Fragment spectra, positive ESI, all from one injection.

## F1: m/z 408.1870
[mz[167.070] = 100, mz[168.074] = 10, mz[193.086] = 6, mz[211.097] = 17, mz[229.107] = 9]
[M+NH4]+ of C17H26O10; a weak lead is COc1cc(CC(O)CO)cc(OC)c1OC1OC(CO)C(O)C(O)C1O or something close to it. Estimated probability 0.53. Retention time: 36 s.
Peaks:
  167.070 C9H11O3+
  193.086 C11H13O3+
  211.097 C11H15O4+
  229.107 C11H17O5+
Chance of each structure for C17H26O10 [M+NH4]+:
  COc1cc(CC(O)CO)cc(OC)c1OC1OC(CO)C(O)C(O)C1O, p=0.53
  Todatriol glucoside, COc1cc(CC(O)COC2OC(CO)C(O)C(O)C2O)cc(O)c1OC, p=0.10
  COc1cc(CC(O)COC2OC(CO)C(O)C(O)C2O)cc(OC)c1O, p=0.06
  not listed, p=0.31

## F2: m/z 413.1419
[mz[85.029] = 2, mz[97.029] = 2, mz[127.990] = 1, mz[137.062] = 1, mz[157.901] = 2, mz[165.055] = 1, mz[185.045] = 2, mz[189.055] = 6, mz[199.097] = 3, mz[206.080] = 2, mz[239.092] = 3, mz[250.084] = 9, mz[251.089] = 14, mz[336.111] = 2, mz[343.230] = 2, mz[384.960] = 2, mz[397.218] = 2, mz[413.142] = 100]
[M+Na]+ of C17H26O10; a weak lead is COc1cc(CC(O)CO)cc(OC)c1OC1OC(CO)C(O)C(O)C1O or something close to it. Estimated probability 0.58. Retention time: 36 s.
Peaks:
  85.029 C4H5O2+
  97.029 C5H5O2+
  165.055 C9H9O3+
  185.045 C8H9O5+
  189.055 C11H9O3+
  199.097 C10H15O4+
  239.092 C12H15O5+
  251.089 C11H16NaO5+
  413.142 C17H26NaO10+ (precursor)
Chance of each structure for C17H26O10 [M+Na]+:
  COc1cc(CC(O)CO)cc(OC)c1OC1OC(CO)C(O)C(O)C1O, p=0.58
  not listed, p=0.42

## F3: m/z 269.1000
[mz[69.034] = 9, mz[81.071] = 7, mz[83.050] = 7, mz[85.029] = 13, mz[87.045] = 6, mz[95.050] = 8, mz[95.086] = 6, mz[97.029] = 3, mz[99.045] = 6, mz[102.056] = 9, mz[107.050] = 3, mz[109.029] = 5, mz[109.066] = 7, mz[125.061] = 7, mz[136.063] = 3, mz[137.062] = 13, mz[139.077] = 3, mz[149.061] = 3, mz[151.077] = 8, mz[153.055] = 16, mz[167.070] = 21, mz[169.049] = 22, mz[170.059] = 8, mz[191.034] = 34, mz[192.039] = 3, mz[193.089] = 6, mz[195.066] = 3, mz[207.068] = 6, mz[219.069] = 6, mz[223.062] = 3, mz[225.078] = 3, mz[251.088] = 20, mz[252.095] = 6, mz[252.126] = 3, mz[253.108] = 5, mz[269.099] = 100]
Small ions: 139.077 C8H11O2+, 109.066 C7H9O+, 107.050 C7H7O+, 102.056 C4H8NO2+, 99.045 C5H7O2+, 97.029 C5H5O2+, 95.086 C7H11+, 95.050 C6H7O+, 87.045 C4H7O2+, 85.029 C4H5O2+, 83.050 C5H7O+, 81.071 C6H9+, 69.034 C4H5O+. Retention time: 37 s.

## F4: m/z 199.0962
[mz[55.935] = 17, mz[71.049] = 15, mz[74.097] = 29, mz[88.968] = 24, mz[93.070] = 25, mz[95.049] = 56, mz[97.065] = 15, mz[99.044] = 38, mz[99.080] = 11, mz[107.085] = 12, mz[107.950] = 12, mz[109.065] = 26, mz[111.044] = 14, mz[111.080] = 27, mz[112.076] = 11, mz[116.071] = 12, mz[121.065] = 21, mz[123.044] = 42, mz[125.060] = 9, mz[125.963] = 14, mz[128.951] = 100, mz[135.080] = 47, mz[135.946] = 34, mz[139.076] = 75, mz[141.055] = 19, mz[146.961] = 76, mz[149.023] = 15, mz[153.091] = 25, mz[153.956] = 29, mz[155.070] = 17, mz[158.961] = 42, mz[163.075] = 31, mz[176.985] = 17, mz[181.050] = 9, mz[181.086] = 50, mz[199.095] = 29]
Ion C10H15O4+, likely [M+H]+ of C10H14O4; structure open. Estimated probability 0.93. Retention time: 38 s.
Peaks:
  71.049 C4H7O+
  93.070 C7H9+
  95.049 C6H7O+
  97.065 C6H9O+
  99.044 C5H7O2+
  99.080 C6H11O+
  107.085 C8H11+ (loss of C2H4O4)
  109.065 C7H9O+ (loss of C3H6O3)
  111.044 C6H7O2+ (loss of C4H8O2)
  111.080 C7H11O+ (loss of C3H4O3)
  121.065 C8H9O+ (loss of C2H6O3)
  123.044 C7H7O2+ (loss of C3H8O2)
  125.060 C7H9O2+ (loss of C3H6O2)
  139.076 C8H11O2+ (loss of C2H4O2)
  141.055 C7H9O3+ (loss of C3H6O)
  155.070 C8H11O3+ (loss of C2H4O)
  163.075 C10H11O2+ (loss of 2 H2O)
  181.086 C10H13O3+ (loss of H2O)
  199.095 C10H15O4+ (precursor)
Chance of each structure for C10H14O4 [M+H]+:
  1-(2-methyl-5-oxooxolan-2-yl)pentane-1,4-dione, CC(=O)CCC(=O)C1(C)CCC(=O)O1, p=0.18
  2-(3-carboxy-2-hydroxypropyl)-3-methyl-2-cyclopentenone, CC1=C(CC(O)CC(=O)O)C(=O)CC1, p=0.06
  Stagonolide d, CC1OC(=O)CCC(O)C=CC2OC12, p=0.04
  not listed, p=0.72

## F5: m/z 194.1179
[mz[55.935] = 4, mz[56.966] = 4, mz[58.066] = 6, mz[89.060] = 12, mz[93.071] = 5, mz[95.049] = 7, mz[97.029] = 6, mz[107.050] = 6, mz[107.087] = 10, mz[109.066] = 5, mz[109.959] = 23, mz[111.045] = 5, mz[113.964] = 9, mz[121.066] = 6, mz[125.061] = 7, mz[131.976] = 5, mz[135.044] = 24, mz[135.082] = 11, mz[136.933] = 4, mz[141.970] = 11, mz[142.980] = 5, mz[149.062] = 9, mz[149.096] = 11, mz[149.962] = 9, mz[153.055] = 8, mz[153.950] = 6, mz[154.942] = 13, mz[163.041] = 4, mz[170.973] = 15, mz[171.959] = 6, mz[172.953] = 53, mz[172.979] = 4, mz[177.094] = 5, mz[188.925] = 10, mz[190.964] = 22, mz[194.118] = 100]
Best ion formula, uncertain: C11H16NO2+. Retention time: 39 s.

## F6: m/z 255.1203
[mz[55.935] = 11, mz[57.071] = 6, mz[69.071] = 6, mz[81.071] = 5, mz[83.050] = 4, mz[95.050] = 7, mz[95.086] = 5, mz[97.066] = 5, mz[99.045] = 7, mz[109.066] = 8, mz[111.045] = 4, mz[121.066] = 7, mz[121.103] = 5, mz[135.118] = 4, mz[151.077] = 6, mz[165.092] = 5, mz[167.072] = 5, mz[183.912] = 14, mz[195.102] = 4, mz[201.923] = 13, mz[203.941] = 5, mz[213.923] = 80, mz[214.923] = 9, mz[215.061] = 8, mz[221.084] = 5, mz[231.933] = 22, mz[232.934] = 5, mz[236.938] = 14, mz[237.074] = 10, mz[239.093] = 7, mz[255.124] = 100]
Small ions: 99.045 C5H7O2+, 97.066 C6H9O+, 95.086 C7H11+, 81.071 C6H9+, 69.071 C5H9+, 57.071 C4H9+. Retention time: 40 s.

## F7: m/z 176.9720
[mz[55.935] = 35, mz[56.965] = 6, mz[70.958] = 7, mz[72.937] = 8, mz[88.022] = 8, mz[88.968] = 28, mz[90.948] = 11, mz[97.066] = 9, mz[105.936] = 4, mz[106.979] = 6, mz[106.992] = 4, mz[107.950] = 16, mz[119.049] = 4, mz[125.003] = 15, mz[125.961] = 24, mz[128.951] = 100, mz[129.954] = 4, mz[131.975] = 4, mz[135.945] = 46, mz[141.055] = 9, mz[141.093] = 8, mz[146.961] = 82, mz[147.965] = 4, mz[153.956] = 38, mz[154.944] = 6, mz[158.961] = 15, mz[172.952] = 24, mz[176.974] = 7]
Reads as inorganic or metal-containing ion. Estimated probability 0.80. Retention time: 40 s.

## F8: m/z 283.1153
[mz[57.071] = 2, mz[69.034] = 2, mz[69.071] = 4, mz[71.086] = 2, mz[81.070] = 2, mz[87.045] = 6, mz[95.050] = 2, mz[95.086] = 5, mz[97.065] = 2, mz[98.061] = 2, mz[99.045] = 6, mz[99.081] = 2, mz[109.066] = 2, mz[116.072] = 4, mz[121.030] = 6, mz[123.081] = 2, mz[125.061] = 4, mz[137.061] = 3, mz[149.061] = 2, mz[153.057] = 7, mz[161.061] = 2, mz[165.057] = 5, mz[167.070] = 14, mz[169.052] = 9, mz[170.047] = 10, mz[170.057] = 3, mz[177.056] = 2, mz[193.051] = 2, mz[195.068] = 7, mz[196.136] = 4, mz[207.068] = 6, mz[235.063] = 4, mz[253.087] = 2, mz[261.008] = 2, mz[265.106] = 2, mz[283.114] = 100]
Probably not a sample metabolite as such: calcium adduct ion, CaC12H23N2OS+. Estimated probability 0.52. Retention time: 41 s.

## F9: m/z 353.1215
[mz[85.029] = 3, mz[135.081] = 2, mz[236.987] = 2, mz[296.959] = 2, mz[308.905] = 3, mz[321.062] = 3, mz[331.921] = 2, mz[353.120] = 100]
Composition C15H22NaO8+; not identified further. Another ion of the same compound would help confirm this. Retention time: 42 s.

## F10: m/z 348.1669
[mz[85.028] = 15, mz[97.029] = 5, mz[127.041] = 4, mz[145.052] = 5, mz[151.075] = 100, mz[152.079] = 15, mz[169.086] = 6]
[M+NH4]+ of C15H22O8; a weak lead is COc1cc(CCO)ccc1OC1OC(CO)C(O)C(O)C1O or something close to it. Class: Organooxygen compounds. A better scan would help confirm this. Estimated probability 0.66. Retention time: 42 s.
Peaks:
  85.028 C4H5O2+
  97.029 C5H5O2+
  151.075 C9H11O2+
  169.086 C9H13O3+
Chance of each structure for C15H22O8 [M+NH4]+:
  COc1cc(CCO)ccc1OC1OC(CO)C(O)C(O)C1O, p=0.10
  COc1cc(CCOC2OC(CO)C(O)C(O)C2O)ccc1O, p=0.06
  not listed, p=0.84

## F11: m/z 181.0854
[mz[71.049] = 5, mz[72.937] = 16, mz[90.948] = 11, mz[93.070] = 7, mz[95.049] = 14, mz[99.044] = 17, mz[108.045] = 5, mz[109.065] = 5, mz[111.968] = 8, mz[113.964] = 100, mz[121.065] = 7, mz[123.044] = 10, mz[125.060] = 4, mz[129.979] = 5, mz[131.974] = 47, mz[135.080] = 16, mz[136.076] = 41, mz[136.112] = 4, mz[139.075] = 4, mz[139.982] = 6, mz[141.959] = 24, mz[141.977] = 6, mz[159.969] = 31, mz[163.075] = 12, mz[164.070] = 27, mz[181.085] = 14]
Best ion formula, uncertain: C10H13O3+. A better scan would help confirm this. Some main peaks are unassigned, so the spectrum may be mixed. Retention time: 44 s.

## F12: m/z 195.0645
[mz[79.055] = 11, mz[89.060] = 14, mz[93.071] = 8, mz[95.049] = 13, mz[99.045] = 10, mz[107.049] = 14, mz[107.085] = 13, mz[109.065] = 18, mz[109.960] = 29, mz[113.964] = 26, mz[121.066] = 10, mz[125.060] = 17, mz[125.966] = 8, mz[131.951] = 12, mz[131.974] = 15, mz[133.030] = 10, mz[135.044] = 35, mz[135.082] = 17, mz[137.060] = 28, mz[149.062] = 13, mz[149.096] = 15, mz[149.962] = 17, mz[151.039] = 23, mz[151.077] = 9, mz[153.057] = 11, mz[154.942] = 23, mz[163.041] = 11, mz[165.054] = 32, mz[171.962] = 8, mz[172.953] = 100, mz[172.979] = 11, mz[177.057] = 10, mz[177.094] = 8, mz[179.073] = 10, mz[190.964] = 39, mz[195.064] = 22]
Best ion formula, uncertain: C10H11O4+. Retention time: 44 s.

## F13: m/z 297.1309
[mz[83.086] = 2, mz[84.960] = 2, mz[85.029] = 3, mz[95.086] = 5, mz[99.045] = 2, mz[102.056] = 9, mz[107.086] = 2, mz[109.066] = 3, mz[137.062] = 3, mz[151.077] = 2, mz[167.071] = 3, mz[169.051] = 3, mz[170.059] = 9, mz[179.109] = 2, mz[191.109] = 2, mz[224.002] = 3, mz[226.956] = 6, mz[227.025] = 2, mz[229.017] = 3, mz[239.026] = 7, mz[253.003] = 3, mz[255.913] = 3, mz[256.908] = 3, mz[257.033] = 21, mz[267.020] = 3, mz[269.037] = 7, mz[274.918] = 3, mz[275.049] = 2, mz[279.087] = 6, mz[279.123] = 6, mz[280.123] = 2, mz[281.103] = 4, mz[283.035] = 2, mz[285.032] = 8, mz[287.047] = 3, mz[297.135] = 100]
Small ions: 109.066 C7H9O+, 107.086 C8H11+, 102.056 C4H8NO2+, 99.045 C5H7O2+, 95.086 C7H11+, 85.029 C4H5O2+, 83.086 C6H11+. Retention time: 44 s.

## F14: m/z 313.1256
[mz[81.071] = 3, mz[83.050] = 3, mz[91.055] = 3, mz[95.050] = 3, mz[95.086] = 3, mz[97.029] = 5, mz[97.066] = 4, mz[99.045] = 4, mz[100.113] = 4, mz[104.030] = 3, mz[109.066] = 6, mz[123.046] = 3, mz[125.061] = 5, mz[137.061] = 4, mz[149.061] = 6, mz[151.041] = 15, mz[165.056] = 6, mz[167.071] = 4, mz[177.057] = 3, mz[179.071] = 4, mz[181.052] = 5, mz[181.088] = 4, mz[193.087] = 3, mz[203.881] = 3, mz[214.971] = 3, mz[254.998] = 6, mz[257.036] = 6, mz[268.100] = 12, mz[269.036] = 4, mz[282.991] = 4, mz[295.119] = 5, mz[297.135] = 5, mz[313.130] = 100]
Small ions: 137.061 C8H9O2+, 125.061 C7H9O2+, 109.066 C7H9O+, 100.113 C6H14N+, 99.045 C5H7O2+, 97.066 C6H9O+, 97.029 C5H5O2+, 95.086 C7H11+, 91.055 C7H7+, 81.071 C6H9+. Retention time: 45 s.

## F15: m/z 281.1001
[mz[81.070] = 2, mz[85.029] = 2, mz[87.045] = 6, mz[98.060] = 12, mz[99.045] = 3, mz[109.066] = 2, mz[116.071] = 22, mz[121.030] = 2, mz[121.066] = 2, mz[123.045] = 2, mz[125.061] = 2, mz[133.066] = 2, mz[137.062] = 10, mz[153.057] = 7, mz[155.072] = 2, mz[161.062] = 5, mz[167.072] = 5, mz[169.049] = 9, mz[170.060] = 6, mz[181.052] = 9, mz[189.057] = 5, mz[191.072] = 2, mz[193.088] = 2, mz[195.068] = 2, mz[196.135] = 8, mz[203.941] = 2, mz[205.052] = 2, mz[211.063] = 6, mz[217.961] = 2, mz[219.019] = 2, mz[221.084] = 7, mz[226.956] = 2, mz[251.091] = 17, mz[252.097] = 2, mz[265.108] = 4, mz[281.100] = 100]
Losses from the precursor: CH2O to 251.091. Small ions: 123.045 C7H7O2+, 121.066 C8H9O+, 116.071 C5H10NO2+, 109.066 C7H9O+, 87.045 C4H7O2+, 85.029 C4H5O2+, 81.070 C6H9+. Retention time: 45 s.

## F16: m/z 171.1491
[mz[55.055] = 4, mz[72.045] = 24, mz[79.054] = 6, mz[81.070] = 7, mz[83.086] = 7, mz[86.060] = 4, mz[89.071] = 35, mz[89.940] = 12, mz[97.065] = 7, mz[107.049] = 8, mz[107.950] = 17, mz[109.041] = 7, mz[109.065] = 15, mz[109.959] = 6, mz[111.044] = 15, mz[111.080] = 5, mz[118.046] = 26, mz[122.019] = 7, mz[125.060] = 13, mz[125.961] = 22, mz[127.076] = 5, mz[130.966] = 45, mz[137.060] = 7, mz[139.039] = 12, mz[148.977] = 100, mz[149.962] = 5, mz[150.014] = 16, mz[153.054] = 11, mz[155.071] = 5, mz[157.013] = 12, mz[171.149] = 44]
Best ion formula, uncertain: C9H19N2O+. Some main peaks are unassigned, so the spectrum may be mixed. Retention time: 46 s.

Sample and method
Sample origin: Homo sapiens
MS platform: Q Exactive
Preparation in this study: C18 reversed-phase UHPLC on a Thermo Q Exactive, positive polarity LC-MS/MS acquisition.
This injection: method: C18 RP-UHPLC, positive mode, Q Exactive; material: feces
Data set: ONR HumanStudy
Tags: Sleep
